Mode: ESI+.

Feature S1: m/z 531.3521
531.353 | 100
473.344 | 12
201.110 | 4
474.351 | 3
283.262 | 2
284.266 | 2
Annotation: [M+Na]+ of C26H52O9; a weak lead is CCCCCCCCCCCCOCCOCCOCCOCCOCCOCCOCC(=O)O or something close to it. A better scan would help confirm this. Observed at 8.7 min.
Chance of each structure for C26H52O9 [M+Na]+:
  CCCCCCCCCCCCOCCOCCOCCOCCOCCOCCOCC(=O)O: 0.62
  something else: 0.38
Peak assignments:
  283.262: C18H35O2+
  531.353: C26H52NaO9+ precursor

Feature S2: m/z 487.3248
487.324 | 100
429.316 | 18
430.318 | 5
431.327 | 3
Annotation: Likely 3,6,9,12,15,18-Hexaoxatriacontanoic acid, CCCCCCCCCCCCOCCOCCOCCOCCOCCOCC(=O)O or a close isomer (C24H48O8, [M+Na]+). Observed at 8.7 min.
Chance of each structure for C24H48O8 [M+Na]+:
  3,6,9,12,15,18-Hexaoxatriacontanoic acid, CCCCCCCCCCCCOCCOCCOCCOCCOCCOCC(=O)O: 0.75
  something else: 0.25

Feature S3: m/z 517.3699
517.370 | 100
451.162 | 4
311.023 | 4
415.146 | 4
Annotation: Tentative composition C26H54NaO8+. Another ion of the same compound would help confirm this. Observed at 8.7 min.

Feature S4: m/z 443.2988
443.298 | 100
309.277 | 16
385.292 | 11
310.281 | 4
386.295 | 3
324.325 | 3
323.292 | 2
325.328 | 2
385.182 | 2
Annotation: Likely formula C22H44O7 ([M+Na]+, ion C22H44NaO7+). A better scan would help confirm this. Observed at 8.7 min.
Chance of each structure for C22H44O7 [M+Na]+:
  3,6,9,12,15-Pentaoxaheptacosanoicacid, CCCCCCCCCCCCOCCOCCOCCOCCOCC(=O)O: 0.37
  something else: 0.63

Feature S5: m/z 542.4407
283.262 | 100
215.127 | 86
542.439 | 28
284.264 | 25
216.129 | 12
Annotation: Tentative composition C31H60NO6+. Observed at 8.8 min.
Chance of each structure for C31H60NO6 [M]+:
  CCCCCCCCCCCCCCCC(=O)OCC[N+](C)(C)CCOC(=O)CCCCCCCC(=O)O (in silico): 0.15
  something else: 0.85
Peak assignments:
  215.127: C11H19O4+
  283.262: C18H35O2+
  542.439: C31H60NO6+ precursor

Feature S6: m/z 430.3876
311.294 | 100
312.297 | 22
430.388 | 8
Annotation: [M]+ of C25H52NO4; a weak lead is bis(2-hydroxyethyl)-methyl-(2-octadecanoyloxyethyl)azanium, CCCCCCCCCCCCCCCCCC(=O)OCC[N+](C)(CCO)CCO or something close to it. Observed at 8.8 min.
Chance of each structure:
  bis(2-hydroxyethyl)-methyl-(2-octadecanoyloxyethyl)azanium, CCCCCCCCCCCCCCCCCC(=O)OCC[N+](C)(CCO)CCO as [M]+: 0.62
  2-(2-prop-2-enoxyethoxy)ethyl octadecanoate, C=CCOCCOCCOC(=O)CCCCCCCCCCCCCCCCC as [M+NH4]+: 0.04
  2-[2-[2-(methylamino)ethoxy]ethoxy]ethyl octadecanoate, CCCCCCCCCCCCCCCCCC(=O)OCCOCCOCCNC as [M+H]+: 0.03
  something else: 0.31
Peak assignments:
  311.294: C20H39O2+
  430.388: C25H52NO4+ precursor

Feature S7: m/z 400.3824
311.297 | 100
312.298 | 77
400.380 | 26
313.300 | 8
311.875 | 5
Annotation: [M]+ of C24H50NO3; a weak lead is 2-hydroxyethyl-dimethyl-(2-octadecanoyloxyethyl)azanium, CCCCCCCCCCCCCCCCCC(=O)OCC[N+](C)(C)CCO or something close to it. Observed at 8.9 min.
Chance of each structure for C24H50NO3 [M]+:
  2-hydroxyethyl-dimethyl-(2-octadecanoyloxyethyl)azanium, CCCCCCCCCCCCCCCCCC(=O)OCC[N+](C)(C)CCO: 0.59
  something else: 0.41
Peak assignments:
  311.297: C20H39O2+
  400.380: C24H50NO3+ precursor

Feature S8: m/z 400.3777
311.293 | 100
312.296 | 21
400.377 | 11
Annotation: [M]+ of C24H50NO3; a weak lead is 2-hydroxyethyl-dimethyl-(2-octadecanoyloxyethyl)azanium, CCCCCCCCCCCCCCCCCC(=O)OCC[N+](C)(C)CCO or something close to it. Observed at 9.2 min.
Chance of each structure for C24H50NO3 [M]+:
  2-hydroxyethyl-dimethyl-(2-octadecanoyloxyethyl)azanium, CCCCCCCCCCCCCCCCCC(=O)OCC[N+](C)(C)CCO: 0.59
  something else: 0.41
Peak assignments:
  311.293: C20H39O2+
  400.377: C24H50NO3+ precursor

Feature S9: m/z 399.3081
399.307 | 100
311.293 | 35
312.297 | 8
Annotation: [M+Na]+ of C21H44O5; a weak lead is 2-[2-[2-(2-tridecan-7-yloxyethoxy)ethoxy]ethoxy]ethanol, CCCCCCC(CCCCCC)OCCOCCOCCOCCO or something close to it. Likely class: Organooxygen compounds. Another ion of the same compound would help confirm this. Observed at 9.2 min.
Peak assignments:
  311.293: C20H39O2+
  399.307: C21H44NaO5+ precursor

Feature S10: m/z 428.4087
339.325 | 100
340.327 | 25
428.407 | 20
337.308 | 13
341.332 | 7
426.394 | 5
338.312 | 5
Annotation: Likely formula C26H54NO3 ([M]+, ion C26H54NO3+). Observed at 9.3 min.
Chance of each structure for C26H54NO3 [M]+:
  CCCCCCCCCCCCCCCCCCCC(=O)OCC[N+](C)(C)CCO (in silico): 0.17
  something else: 0.83
Peak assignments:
  339.325: C22H43O2+
  428.407: C26H54NO3+ precursor

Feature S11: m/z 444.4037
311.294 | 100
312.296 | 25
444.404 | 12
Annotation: Tentative composition C26H54NO4+. Observed at 9.3 min.
Chance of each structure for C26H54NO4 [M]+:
  CCCCCCCCCCCCCCCCCC(=O)OCC[N+](C)(C)CCOCCO (in silico): 0.11
  something else: 0.89
Peak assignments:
  311.294: C20H39O2+
  444.404: C26H54NO4+ precursor

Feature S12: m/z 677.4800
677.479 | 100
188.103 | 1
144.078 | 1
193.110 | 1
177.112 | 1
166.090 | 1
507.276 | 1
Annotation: [M+Na]+ of C34H70O11; a weak lead is CCCCCCCCCCCCCCOCCOCCOCCOCCOCCOCCOCCOCCOCCOCCO or something close to it. Another ion of the same compound would help confirm this. Observed at 9.5 min.
Peak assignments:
  177.112: C8H17O4+
  507.276: C22H44NaO11+
  677.479: C34H70NaO11+ precursor

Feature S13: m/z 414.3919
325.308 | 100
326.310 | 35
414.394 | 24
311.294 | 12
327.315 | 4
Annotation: Likely formula C25H52NO3 ([M]+, ion C25H52NO3+). Observed at 9.5 min.
Chance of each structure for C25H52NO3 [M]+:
  CCCCCCCCCCCCCCCCCC(=O)OCCC[N+](C)(C)CCO (in silico): 0.11
  something else: 0.89
Peak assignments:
  311.294: C20H39O2+
  325.308: C21H41O2+
  414.394: C25H52NO3+ precursor

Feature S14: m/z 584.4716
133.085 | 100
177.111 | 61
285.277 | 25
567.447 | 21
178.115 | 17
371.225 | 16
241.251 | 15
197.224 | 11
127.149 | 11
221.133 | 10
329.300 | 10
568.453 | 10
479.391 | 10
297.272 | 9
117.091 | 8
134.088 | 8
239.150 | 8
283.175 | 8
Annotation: [M+NH4]+ of C30H62O9; a weak lead is CCCCCCCCCCCCCCOCCOCCOCCOCCOCCOCCOCCOCCO or something close to it. Observed at 9.5 min.
Chance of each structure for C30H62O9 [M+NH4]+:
  CCCCCCCCCCCCCCOCCOCCOCCOCCOCCOCCOCCOCCO: 0.51
  something else: 0.49
Peak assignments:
  117.091: C6H13O2+
  127.149: C9H19+
  133.085: C6H13O3+
  177.111: C8H17O4+
  197.224: C14H29+
  221.133: C17H17+
  239.150: C10H23O6+
  241.251: C16H33O+
  283.175: C12H27O7+
  285.277: C18H37O2+
  371.225: C16H35O9+
  479.391: C26H55O7+
  567.447: C30H63O9+

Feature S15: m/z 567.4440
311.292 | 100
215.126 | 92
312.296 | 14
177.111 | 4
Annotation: Tentative composition C30H63O9+. A better scan would help confirm this. Observed at 9.6 min.
Chance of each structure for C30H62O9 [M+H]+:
  CCCCCCCCCCCCCCOCCOCCOCCOCCOCCOCCOCCOCCO: 0.31
  something else: 0.69
Peak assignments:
  177.111: C8H17O4+
  215.126: C11H19O4+
  311.292: C20H39O2+

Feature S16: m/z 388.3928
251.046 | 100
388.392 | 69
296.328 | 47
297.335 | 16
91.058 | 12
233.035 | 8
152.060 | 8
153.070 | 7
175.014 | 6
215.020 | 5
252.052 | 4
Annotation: Ion formula C27H50N+; adduct and structure open. A better scan would help confirm this. Some main peaks are unassigned, so the spectrum may be mixed. Observed at 9.8 min.

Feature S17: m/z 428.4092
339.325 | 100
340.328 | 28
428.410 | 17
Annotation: Likely formula C26H54NO3 ([M]+, ion C26H54NO3+). Observed at 9.8 min.
Chance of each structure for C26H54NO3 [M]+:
  CCCCCCCCCCCCCCCCCCCC(=O)OCC[N+](C)(C)CCO (in silico): 0.17
  something else: 0.83
Peak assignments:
  339.325: C22H43O2+
  428.410: C26H54NO3+ precursor

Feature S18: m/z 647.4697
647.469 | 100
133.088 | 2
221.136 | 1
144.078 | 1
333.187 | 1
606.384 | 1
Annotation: Tentative composition C33H68NaO10+. A better scan would help confirm this. Observed at 10.0 min.

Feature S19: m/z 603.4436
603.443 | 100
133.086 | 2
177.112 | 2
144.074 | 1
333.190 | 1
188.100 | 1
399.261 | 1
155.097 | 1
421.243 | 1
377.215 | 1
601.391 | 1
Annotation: Likely formula C31H64O9 ([M+Na]+, ion C31H64NaO9+). Observed at 10.0 min.
Chance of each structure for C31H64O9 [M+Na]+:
  CCCCCCCCCCCCCCCOCCOCCOCCOCCOCCOCCOCCOCCO: 0.28
  CCCCCCCCCCCCCOCCOCCOCCOCCOCCOCCOCCOCCOCC: 0.16
  CCCCCCCCCCCCOCC(C)OCC(C)OCC(C)OCCOCCOCCOCCOCCO: 0.04
  something else: 0.52
Peak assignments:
  333.190: C14H30NaO7+
  377.215: C16H34NaO8+
  399.261: C18H39O9+
  421.243: C18H38NaO9+
  603.443: C31H64NaO9+ precursor

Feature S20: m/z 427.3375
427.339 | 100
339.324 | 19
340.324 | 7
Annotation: [M+Na]+ of C23H48O5; a weak lead is 2-[2-[2-(2-pentadecoxyethoxy)ethoxy]ethoxy]ethanol, CCCCCCCCCCCCCCCOCCOCCOCCOCCO or something close to it. Likely class: Organooxygen compounds. Another ion of the same compound would help confirm this. Observed at 10.0 min.
Peak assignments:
  339.324: C22H43O2+
  427.339: C23H48NaO5+ precursor

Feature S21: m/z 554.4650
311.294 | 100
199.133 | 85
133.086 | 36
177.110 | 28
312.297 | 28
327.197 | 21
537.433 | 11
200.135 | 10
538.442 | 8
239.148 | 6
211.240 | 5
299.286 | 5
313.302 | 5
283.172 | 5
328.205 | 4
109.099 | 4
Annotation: Likely formula C29H60O8 ([M+NH4]+, ion C29H64NO8+). Likely class: Organooxygen compounds. A better scan would help confirm this. Observed at 10.1 min.
Chance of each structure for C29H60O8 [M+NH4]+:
  CCCCCCCCCCCCCCCOCCOCCOCCOCCOCCOCCOCCO: 0.44
  something else: 0.56
Peak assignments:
  109.099: C8H13+
  199.133: C11H19O3+
  211.240: C15H31+
  239.148: C10H23O6+
  537.433: C29H61O8+

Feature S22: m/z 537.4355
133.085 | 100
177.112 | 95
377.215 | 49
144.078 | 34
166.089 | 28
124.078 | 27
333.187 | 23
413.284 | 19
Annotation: Likely formula C29H60O8 ([M+H]+, ion C29H61O8+). Observed at 10.1 min.
Chance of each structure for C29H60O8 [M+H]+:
  CCCCCCCCCCCCCCCOCCOCCOCCOCCOCCOCCOCCO: 0.44
  CC(C)CCCC(C)CCCC(C)CCOCCOCCOCCOCCOCCOCCOCCO: 0.03
  CCCCCCCCCCCCCOCC(C)OCC(C)OCCOCCOCCOCCOCCO: 0.03
  something else: 0.50

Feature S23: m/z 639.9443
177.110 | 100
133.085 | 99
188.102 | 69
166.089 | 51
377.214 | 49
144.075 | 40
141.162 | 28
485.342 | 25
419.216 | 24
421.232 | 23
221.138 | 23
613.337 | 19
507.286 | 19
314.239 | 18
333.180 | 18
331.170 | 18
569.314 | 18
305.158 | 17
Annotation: By mass alone: 144.075 C5H10N3O2+, 141.162 C10H21+. Formula: undetermined. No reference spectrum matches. Observed at 10.8 min.

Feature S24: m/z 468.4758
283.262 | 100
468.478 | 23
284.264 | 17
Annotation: Tentative composition C30H62NO2+. A better scan would help confirm this. Observed at 11.0 min.
Peak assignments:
  283.262: C18H35O2+
  468.478: C30H62NO2+ precursor

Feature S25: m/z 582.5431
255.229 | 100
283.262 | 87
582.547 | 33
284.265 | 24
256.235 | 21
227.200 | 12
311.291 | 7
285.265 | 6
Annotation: Tentative composition C36H72NO4+. Likely class: Fatty Acyls. Observed at 13.1 min.
Peak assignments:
  227.200: C14H27O2+
  255.229: C16H31O2+
  283.262: C18H35O2+
  311.291: C20H39O2+
  582.547: C36H72NO4+ precursor

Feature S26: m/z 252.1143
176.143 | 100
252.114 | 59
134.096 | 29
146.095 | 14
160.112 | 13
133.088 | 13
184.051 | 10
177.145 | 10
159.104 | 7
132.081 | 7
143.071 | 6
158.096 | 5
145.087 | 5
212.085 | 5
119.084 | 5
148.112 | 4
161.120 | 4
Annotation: Neutral losses: C5H8 to 184.051. Candidate ion formulas, none certain: C14H19ClNO+ 0.43. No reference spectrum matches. Observed at 14.2 min.

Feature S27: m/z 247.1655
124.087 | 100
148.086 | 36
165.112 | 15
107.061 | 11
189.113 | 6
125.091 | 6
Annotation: Tentative composition C12H19N6+. Observed at 14.2 min.
Peak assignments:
  107.061: C6H7N2+
  124.087: C6H10N3+
  148.086: C8H10N3+
  165.112: C8H13N4+
  189.113: C10H13N4+

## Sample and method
Organism listed for the study: Homo sapiens
Acquired on: maXis
Health: no asthma
Material: child mattress dust
Dataset: Mattress Dust
